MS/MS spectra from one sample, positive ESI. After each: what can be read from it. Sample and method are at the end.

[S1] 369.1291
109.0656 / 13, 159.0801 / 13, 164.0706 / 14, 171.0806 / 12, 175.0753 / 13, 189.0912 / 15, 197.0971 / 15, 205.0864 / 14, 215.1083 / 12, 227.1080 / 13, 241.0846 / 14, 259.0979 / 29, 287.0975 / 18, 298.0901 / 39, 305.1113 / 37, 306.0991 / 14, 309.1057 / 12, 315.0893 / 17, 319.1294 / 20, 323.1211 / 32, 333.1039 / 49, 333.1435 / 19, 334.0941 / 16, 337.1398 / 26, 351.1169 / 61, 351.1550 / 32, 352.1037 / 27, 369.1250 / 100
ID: Losses from the precursor: NH3 to 352.1037, H2O + NH3 to 334.0941. Low-mass fragments fit 109.0656 C7H9O+. No confident formula. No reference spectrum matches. It comes off at 2.5 min.

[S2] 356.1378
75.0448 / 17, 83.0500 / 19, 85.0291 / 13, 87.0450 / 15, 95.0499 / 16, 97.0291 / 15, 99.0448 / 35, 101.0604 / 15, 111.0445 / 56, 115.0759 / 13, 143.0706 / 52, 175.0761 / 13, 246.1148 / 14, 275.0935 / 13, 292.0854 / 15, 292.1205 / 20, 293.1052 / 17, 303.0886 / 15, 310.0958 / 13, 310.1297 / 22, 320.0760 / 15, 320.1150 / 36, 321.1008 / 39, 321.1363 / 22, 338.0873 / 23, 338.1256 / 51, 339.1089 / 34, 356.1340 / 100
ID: Losses from the precursor: H2O + NH3 to 321.1008, C2H6O to 310.0958. Low-mass fragments fit 115.0759 C6H11O2+, 111.0445 C6H7O2+, 101.0604 C5H9O2+, 99.0448 C5H7O2+, 97.0291 C5H5O2+, 95.0499 C6H7O+, 87.0450 C4H7O2+, 85.0291 C4H5O2+, 83.0500 C5H7O+, 75.0448 C3H7O2+. No confident formula. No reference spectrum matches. It comes off at 2.6 min.

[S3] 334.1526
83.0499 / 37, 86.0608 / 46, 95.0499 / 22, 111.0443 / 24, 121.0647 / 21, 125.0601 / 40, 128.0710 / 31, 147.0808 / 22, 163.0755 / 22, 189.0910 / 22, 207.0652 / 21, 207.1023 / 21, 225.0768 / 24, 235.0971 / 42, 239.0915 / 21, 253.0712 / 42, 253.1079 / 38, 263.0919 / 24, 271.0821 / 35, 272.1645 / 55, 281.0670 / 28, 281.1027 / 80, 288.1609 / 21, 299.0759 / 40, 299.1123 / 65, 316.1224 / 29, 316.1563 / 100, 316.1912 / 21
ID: Low-mass fragments fit 128.0710 C6H10NO2+, 125.0601 C7H9O2+, 111.0443 C6H7O2+, 95.0499 C6H7O+, 86.0608 C4H8NO+, 83.0499 C5H7O+. No confident formula. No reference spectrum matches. It comes off at 2.6 min.

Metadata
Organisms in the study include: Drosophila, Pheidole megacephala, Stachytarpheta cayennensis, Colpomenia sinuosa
Mass spectrometer: Q Exactive
Sample: extract: methanol (100%); method: C18 reverse phase, positive mode, Q Exactive; latitude and longitude as deposited: 21.64 N, 158.07 W; material: seawater dissolved organic matter
Data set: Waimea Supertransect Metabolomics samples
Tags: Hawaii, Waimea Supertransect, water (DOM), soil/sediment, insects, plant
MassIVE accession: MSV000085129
